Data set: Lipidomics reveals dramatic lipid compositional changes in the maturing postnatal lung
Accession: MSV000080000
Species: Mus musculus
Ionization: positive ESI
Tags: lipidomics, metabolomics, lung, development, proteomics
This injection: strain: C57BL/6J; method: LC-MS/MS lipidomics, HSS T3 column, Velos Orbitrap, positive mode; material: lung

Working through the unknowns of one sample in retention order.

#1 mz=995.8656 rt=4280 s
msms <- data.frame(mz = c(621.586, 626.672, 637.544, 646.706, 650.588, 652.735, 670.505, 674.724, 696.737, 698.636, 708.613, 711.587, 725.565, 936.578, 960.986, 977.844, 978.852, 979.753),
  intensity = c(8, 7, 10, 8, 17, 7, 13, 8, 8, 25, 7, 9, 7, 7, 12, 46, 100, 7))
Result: The ion is C63H115N2O6+. Another ion of the same compound would help confirm this.

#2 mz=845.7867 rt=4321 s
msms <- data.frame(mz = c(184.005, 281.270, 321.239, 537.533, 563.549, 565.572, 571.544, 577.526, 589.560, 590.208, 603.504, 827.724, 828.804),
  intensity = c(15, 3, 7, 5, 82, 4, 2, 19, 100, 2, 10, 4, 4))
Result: Best ion formula, uncertain: C55H105O5+. Much of the strong signal is not assigned to this ion.

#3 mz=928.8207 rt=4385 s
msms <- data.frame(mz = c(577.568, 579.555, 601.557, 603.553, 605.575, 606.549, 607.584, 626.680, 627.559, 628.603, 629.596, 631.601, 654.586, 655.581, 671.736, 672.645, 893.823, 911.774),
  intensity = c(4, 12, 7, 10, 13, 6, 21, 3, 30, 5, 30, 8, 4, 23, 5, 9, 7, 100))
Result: The ion is C59H110NO6+. A better scan would help confirm this.

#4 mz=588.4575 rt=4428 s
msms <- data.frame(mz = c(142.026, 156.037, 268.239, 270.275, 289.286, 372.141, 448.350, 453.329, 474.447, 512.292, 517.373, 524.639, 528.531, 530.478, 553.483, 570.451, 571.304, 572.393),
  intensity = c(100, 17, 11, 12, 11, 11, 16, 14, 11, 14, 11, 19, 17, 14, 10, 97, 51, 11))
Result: Best ion formula, uncertain: C36H62NO5+. Confidence 0.55.
Fragment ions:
- 570.451 C36H60NO4+ (loss of H2O)
- 517.373 C31H51NO5+•
- 448.350 C28H48O4+•
- 289.286 C21H37+
- 142.026 C6H6O4+•

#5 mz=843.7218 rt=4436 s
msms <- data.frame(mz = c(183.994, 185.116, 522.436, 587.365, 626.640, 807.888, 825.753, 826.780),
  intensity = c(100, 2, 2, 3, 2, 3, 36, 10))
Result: Best ion formula, uncertain: C49H100N2O6P+.

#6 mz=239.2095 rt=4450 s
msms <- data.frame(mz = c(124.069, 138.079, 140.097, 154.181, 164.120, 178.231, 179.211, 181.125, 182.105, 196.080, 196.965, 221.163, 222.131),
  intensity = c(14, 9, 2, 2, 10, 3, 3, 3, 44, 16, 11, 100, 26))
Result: The ion is C14H27N2O+. A better scan would help confirm this. Much of the strong signal is not assigned to this ion.

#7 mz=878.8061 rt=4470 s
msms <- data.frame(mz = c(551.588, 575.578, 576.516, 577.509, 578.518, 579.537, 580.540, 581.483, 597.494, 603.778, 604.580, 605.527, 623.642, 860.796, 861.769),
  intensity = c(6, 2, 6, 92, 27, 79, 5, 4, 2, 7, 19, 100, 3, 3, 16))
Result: The ion is C55H108NO6+.

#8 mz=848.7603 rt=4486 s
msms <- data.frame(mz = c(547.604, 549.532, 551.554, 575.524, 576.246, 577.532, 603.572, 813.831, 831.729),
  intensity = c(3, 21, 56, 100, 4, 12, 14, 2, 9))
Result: Best ion formula, uncertain: C53H102NO6+. A better scan would help confirm this.
